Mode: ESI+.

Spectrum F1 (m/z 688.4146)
60.0811 <23>
86.0964 <237> (C5H12N+)
104.1068 <22>
124.9998 <39>
146.9817 <112> (C2H5NaO4P+)
184.0733 <1000>
185.0767 <24>
227.1281 <24>
505.3498 <106>
506.3539 <40>
629.3411 <58> (C30H55NaO10P+ loss of C3H9N)
630.3569 <24>
688.4164 <35> (C33H64NNaO10P+ (precursor))
Annotation: Tentative composition C33H64NNaO10P+. Class: Glycerophospholipids. Estimated probability 0.65. tR 5.3 min.

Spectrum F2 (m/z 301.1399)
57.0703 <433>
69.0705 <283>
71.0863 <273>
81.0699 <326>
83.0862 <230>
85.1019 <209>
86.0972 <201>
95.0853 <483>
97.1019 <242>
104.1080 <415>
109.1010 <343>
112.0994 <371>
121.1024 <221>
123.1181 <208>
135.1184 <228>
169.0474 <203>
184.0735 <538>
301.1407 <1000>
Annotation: Low-mass fragments fit 109.1010 C8H13+, 97.1019 C7H13+, 95.0853 C7H11+, 86.0972 C5H12N+, 85.1019 C6H13+, 83.0862 C6H11+, 81.0699 C6H9+, 71.0863 C5H11+, 69.0705 C5H9+, 57.0703 C4H9+. Ranked ion formulas (unconfirmed): C13H21N2O6+, score 0.08. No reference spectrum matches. tR 5.3 min.

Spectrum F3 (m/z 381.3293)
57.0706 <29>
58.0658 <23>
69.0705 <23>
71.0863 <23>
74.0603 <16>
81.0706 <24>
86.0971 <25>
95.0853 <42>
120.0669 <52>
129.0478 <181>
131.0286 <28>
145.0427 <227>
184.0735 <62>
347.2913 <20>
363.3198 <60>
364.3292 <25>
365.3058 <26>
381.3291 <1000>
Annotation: Precursor loses H2O to 363.3198. Low-mass fragments fit 95.0853 C7H11+, 86.0971 C5H12N+, 81.0706 C6H9+, 74.0603 C3H8NO+, 71.0863 C5H11+, 69.0705 C5H9+, 58.0658 C3H8N+, 57.0706 C4H9+. No formula scored well. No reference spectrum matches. tR 5.3 min.

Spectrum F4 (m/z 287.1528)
57.0703 <71> (C4H9+)
71.0857 <44> (C5H11+)
85.1011 <24>
180.0807 <1000> (C13H10N+ loss of C7H9N)
181.0882 <692> (C13H11N+•)
182.0919 <109>
195.0915 <36>
198.1149 <31>
287.1533 <174> (C20H19N2+ (precursor))
Annotation: Ion C20H19N2+, likely [M+H]+ of C20H18N2; structure open. Estimated probability 0.72. tR 5.3 min.

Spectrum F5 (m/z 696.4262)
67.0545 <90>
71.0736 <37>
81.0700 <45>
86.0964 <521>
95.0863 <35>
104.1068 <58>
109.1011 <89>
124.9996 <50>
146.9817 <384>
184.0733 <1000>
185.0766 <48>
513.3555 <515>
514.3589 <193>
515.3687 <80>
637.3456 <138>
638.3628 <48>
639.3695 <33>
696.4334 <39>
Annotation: Low-mass fragments fit 109.1011 C8H13+, 104.1068 C5H14NO+, 86.0964 C5H12N+, 67.0545 C5H7+. No formula scored well. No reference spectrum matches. tR 5.3 min.

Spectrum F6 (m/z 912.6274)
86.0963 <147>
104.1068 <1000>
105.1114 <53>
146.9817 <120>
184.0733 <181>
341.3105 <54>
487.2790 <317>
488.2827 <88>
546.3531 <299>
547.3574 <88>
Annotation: Low-mass fragments fit 104.1068 C5H14NO+, 86.0963 C5H12N+. Often a marker: 104.1068 (choline); isomers are possible. No formula scored well. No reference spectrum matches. tR 5.4 min.

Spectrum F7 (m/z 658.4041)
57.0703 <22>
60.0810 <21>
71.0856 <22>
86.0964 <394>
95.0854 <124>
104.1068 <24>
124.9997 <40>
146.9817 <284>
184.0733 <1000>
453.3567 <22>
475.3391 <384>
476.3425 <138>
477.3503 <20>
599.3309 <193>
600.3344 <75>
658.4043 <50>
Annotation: Precursor loses C3H9N to 599.3309. Low-mass fragments fit 95.0854 C7H11+, 86.0964 C5H12N+. No formula scored well. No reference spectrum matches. tR 5.4 min.

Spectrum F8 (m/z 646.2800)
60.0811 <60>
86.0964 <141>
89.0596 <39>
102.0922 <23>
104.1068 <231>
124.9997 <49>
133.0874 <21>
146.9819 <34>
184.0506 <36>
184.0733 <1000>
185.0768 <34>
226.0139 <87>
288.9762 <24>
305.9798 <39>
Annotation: Low-mass fragments fit 104.1068 C5H14NO+, 86.0964 C5H12N+, 60.0811 C3H10N+. Often a marker: 104.1068 (choline); isomers are possible. No formula scored well. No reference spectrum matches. tR 5.4 min.

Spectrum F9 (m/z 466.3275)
57.0703 <162> (C4H9+)
71.0857 <161> (C5H11+)
81.0699 <216> (C6H9+)
89.0596 <484>
95.0854 <226> (C7H11+)
109.1024 <150>
133.0861 <322>
184.0734 <256> (C5H15NO4P+)
283.1743 <286>
294.3144 <1000> (C20H40N+ loss of C3H9O6P)
295.3178 <258>
312.3248 <504> (C20H42NO+ loss of C3H7O5P)
313.3284 <137>
413.3420 <210>
429.3365 <125>
431.3531 <147>
448.3285 <153>
466.3278 <253> (C23H49NO6P+ (precursor))
Annotation: Likely the lipid LPE O-18:1 (C23H48NO6P, [M+H]+). Estimated probability 0.80. tR 5.4 min.

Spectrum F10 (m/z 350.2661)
57.0703 <25>
71.0858 <20>
81.0698 <22>
90.0548 <62> (C3H8NO2+)
95.0854 <34>
109.1013 <19>
184.0732 <123>
262.2527 <47> (C18H32N+ loss of CH5NaO3)
304.2598 <873> (C18H35NNaO+ loss of CH2O2)
305.2632 <210>
350.2661 <1000> (C19H37NNaO3+ (precursor))
Annotation: Ion C19H37NNaO3+, likely [M+Na]+ of C19H37NO3; structure open. This ion alone may not settle the call. Estimated probability 0.79. tR 5.4 min.

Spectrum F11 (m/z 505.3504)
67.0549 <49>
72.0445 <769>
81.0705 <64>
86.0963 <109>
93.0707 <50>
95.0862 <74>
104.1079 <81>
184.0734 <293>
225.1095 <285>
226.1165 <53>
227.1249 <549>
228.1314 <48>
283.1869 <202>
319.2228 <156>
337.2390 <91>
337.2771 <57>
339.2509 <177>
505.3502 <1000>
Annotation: Low-mass fragments fit 104.1079 C5H14NO+, 95.0862 C7H11+, 93.0707 C7H9+, 86.0963 C5H12N+, 81.0705 C6H9+, 72.0445 C3H6NO+, 67.0549 C5H7+. No formula scored well. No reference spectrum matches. tR 5.4 min.

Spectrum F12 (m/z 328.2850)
57.0703 <238> (C4H9+)
69.0701 <276> (C5H9+)
71.0857 <206> (C5H11+)
72.0809 <230> (C4H10N+)
81.0699 <203> (C6H9+)
83.0855 <310> (C6H11+)
95.0158 <169>
95.0854 <215> (C7H11+)
97.1010 <314> (C7H13+)
118.0862 <175> (C5H12NO2+)
135.1168 <166> (C10H15+ loss of C9H23NO3)
171.0138 <332>
184.0733 <205>
247.2415 <254> (C18H31+ loss of CH7NO3)
265.2515 <239> (C18H33O+ loss of CH5NO2)
282.2781 <1000> (C18H36NO+ loss of CH2O2)
283.2814 <207>
286.3094 <168>
Annotation: Ion C19H38NO3+, likely [M+H]+ of C19H37NO3; structure open. Estimated probability 0.84. tR 5.4 min.

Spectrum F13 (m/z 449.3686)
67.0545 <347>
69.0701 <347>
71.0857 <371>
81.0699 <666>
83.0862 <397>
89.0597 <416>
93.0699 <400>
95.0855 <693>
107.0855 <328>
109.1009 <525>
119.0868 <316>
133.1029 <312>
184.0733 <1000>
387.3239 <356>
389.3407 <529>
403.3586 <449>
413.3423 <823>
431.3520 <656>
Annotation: Low-mass fragments fit 109.1009 C8H13+, 107.0855 C8H11+, 95.0855 C7H11+, 93.0699 C7H9+, 89.0597 C4H9O2+, 83.0862 C6H11+, 81.0699 C6H9+, 71.0857 C5H11+, 69.0701 C5H9+, 67.0545 C5H7+. Often a marker: 89.0597 (polyethylene glycol unit); isomers are possible. No formula scored well. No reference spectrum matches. tR 5.4 min.

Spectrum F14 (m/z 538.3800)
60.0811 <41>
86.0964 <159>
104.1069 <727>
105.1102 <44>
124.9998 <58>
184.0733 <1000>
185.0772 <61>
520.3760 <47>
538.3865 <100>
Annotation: Low-mass fragments fit 104.1069 C5H14NO+, 86.0964 C5H12N+. Often a marker: 104.1069 (choline); isomers are possible. No formula scored well. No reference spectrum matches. tR 5.4 min.

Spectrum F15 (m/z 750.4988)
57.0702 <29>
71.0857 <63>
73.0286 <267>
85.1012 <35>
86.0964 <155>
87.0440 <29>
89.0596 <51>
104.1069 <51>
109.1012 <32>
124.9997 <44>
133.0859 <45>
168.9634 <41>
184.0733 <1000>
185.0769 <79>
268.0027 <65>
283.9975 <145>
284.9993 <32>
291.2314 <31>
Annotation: Low-mass fragments fit 104.1069 C5H14NO+, 89.0596 C4H9O2+, 86.0964 C5H12N+, 73.0286 C3H5O2+, 71.0857 C5H11+. No formula scored well. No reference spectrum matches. tR 5.5 min.

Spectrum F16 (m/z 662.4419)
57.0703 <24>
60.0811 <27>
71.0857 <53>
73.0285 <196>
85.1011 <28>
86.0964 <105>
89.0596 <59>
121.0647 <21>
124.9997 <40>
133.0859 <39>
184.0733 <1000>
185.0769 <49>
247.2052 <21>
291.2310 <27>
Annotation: Low-mass fragments fit 89.0596 C4H9O2+, 86.0964 C5H12N+, 73.0285 C3H5O2+, 71.0857 C5H11+. No formula scored well. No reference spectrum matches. tR 5.5 min.

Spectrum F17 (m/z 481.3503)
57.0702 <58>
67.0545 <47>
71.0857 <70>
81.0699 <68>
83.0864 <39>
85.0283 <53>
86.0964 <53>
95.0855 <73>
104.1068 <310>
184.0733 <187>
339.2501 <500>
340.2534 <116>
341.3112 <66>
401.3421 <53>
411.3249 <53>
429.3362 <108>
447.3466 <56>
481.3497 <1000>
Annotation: Low-mass fragments fit 104.1068 C5H14NO+, 95.0855 C7H11+, 86.0964 C5H12N+, 85.0283 C4H5O2+, 83.0864 C6H11+, 81.0699 C6H9+, 71.0857 C5H11+, 67.0545 C5H7+, 57.0702 C4H9+. Often a marker: 104.1068 (choline); isomers are possible. No formula scored well. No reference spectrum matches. tR 5.5 min.

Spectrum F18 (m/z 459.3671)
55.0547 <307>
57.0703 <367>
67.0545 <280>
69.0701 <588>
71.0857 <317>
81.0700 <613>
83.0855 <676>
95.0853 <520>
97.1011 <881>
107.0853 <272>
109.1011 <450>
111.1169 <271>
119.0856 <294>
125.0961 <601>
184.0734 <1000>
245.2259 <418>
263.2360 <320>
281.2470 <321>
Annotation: Low-mass fragments fit 119.0856 C9H11+, 111.1169 C8H15+, 109.1011 C8H13+, 107.0853 C8H11+, 97.1011 C7H13+, 95.0853 C7H11+, 83.0855 C6H11+, 81.0700 C6H9+, 71.0857 C5H11+, 69.0701 C5H9+, 67.0545 C5H7+, 57.0703 C4H9+, 55.0547 C4H7+. No formula scored well. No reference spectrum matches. tR 5.5 min.

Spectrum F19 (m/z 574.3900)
57.0703 <131> (C4H9+)
71.0857 <339> (C5H11+)
73.0286 <1000> (C3H5O2+)
81.0706 <90> (C6H9+)
85.1012 <265> (C6H13+)
89.0596 <521> (C4H9O2+)
95.0862 <92> (C7H11+)
104.1071 <141>
121.0647 <286> (C8H9O+)
133.0859 <412> (C6H13O3+)
165.0909 <174> (C10H13O2+)
177.1144 <99>
184.0731 <167> (C9H12O4+•)
247.2053 <153> (C17H27O+)
291.2308 <180> (C19H31O2+)
403.2311 <152> (C20H35O8+ loss of C10H21NO)
557.3777 <100>
574.3896 <133> (C30H56NO9+ (precursor))
Annotation: [M+NH4]+ of C30H52O9; a weak lead is CCCCCCCCCc1ccc(OCCOCCOCCOCCOCCOCCOCCC(=O)O)cc1 or something close to it. Estimated probability 0.52. tR 5.5 min.
Structure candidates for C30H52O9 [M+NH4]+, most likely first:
- CCCCCCCCCc1ccc(OCCOCCOCCOCCOCCOCCOCCC(=O)O)cc1 0.21
- CCCCCCCCCc1ccc(OCCOCCOCCOCCOCCOCCOCCOC=O)cc1 (in silico) 0.05
- not listed 0.74

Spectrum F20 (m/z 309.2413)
67.0545 <300> (C5H7+)
69.0701 <376> (C5H9+)
71.0857 <206> (C5H11+)
79.0543 <223> (C6H7+)
81.0699 <388> (C6H9+)
83.0854 <191> (C6H11+)
93.0698 <339> (C7H9+)
95.0490 <262> (C6H7O+)
95.0854 <278> (C7H11+)
107.0855 <321> (C8H11+)
109.1012 <245> (C8H13+)
121.1011 <202> (C9H13+ loss of C10H20O3)
133.1012 <225> (C10H13+ loss of C9H20O3)
147.1166 <191> (C11H15+ loss of C8H18O3)
151.1116 <481> (C10H15O+ loss of C9H18O2)
179.1430 <190> (C12H19O+ loss of C7H14O2)
277.2153 <1000> (C18H29O2+ loss of CH4O)
278.2190 <254>
Annotation: A weak lead: FA 18:3;O methyl ester, C19H32O3, [M+H]+. Estimated probability 0.62. tR 5.5 min.

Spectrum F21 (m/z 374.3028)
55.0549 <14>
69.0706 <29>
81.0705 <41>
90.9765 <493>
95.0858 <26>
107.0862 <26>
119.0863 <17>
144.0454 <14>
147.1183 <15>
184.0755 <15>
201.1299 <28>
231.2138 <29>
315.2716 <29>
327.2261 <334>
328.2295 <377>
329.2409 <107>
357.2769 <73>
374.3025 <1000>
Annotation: Composition C22H41NNaO2+; not identified further. This ion alone may not settle the call. Much of the strong signal is not assigned to this ion. tR 5.5 min.

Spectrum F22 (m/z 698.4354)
67.0544 <22>
71.0732 <24>
86.0964 <391> (C5H12N+)
95.0853 <21>
104.1069 <25>
109.1011 <30>
124.9998 <46>
146.9817 <287> (C2H5NaO4P+)
184.0733 <1000>
515.3708 <306>
516.3741 <125>
517.3839 <63> (C30H54NaO5+ loss of C5H12NO4P)
639.3628 <135> (C32H57NaO9P+ loss of C3H9N)
640.3664 <58>
641.3837 <24>
698.4338 <42> (C35H66NNaO9P+ (precursor))
Annotation: Tentative composition C35H66NNaO9P+. Class: Glycerophospholipids. A better scan would help confirm this. Estimated probability 0.86. tR 5.5 min.

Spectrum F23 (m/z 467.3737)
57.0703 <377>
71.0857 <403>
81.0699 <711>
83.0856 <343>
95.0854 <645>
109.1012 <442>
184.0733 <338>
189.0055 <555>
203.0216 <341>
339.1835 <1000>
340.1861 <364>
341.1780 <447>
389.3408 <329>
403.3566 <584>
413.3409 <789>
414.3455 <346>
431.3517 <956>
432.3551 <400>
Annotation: Precursor loses 2 H2O to 431.3517, 3 H2O to 413.3409, CH2O2 + H2O to 403.3566. Low-mass fragments fit 109.1012 C8H13+, 95.0854 C7H11+, 83.0856 C6H11+, 81.0699 C6H9+, 71.0857 C5H11+, 57.0703 C4H9+. No formula scored well. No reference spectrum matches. tR 5.5 min.

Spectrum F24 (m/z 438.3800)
57.0703 <122> (C4H9+)
69.0706 <59> (C5H9+)
71.0857 <90> (C5H11+)
81.0699 <129> (C6H9+)
85.1013 <81> (C6H13+)
89.0596 <1000>
90.0636 <56>
95.0853 <124> (C7H11+)
97.1020 <61> (C7H13+)
109.1013 <83> (C8H13+)
123.1180 <57>
133.0859 <669>
151.0983 <62>
177.1123 <99>
184.0730 <115>
239.1481 <613> (C10H23O6+ loss of C13H29N)
240.1554 <66>
403.3625 <77>
Annotation: Ion C23H52NO6+, likely [M+NH4]+ of C23H48O6; structure open. Class: Organooxygen compounds. Estimated probability 0.86. tR 5.5 min.
Structure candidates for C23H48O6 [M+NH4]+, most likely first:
- 2-[2-[2-[2-(2-tridecoxyethoxy)ethoxy]ethoxy]ethoxy]ethanol, CCCCCCCCCCCCCOCCOCCOCCOCCOCCO 0.13
- CCCCCCCCCCCC(C)OCCOCCOCCOCCOCCO (in silico) 0.08
- CCCCCCCC(CCCCC)OCCOCCOCCOCCOCCO 0.03
- not listed 0.76

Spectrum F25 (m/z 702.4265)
60.0812 <20>
86.0964 <384> (C5H12N+)
90.9765 <80>
97.1010 <31>
124.9999 <40>
125.0961 <49> (C8H13O+)
146.9817 <200> (C2H5NaO4P+)
184.0733 <1000>
185.0767 <43>
327.2260 <118>
328.2296 <36>
373.2320 <100>
374.2355 <44>
519.3654 <377>
520.3690 <142>
643.3563 <141> (C31H57NaO10P+ loss of C3H9N)
644.3611 <58>
702.4308 <32> (C34H66NNaO10P+ (precursor))
Annotation: Tentative composition C34H66NNaO10P+. A better scan would help confirm this. Estimated probability 0.69. tR 5.5 min.

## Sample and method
Species: Homo sapiens
Instrument: Q Exactive
Study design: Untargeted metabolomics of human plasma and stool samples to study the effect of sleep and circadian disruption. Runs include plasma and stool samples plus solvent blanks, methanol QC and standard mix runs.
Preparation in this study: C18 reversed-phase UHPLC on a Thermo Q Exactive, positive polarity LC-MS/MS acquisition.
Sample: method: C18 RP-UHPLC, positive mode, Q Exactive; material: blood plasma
Project: ONR HumanStudy
